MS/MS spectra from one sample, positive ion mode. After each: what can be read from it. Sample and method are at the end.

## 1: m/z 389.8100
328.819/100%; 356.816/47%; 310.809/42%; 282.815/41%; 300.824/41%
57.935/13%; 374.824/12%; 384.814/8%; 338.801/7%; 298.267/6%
Reads as inorganic or metal-containing ion. (p = 0.80). Observed at 357 s.

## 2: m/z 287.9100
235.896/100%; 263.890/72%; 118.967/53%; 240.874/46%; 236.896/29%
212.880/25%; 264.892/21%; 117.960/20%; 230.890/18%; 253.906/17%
Reads as inorganic or metal-containing ion. (p = 0.80). Observed at 357 s.

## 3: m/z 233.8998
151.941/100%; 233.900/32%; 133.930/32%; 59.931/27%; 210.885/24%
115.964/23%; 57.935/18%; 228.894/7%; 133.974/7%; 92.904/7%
Reads as inorganic or metal-containing ion. (p = 0.80). Observed at 357 s.

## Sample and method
Mass spectrometer: Q Exactive
Run type: blank
Method: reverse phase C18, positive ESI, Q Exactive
Title: ABX 3D Mouse Plates 1-16
Keywords: 3DMouse
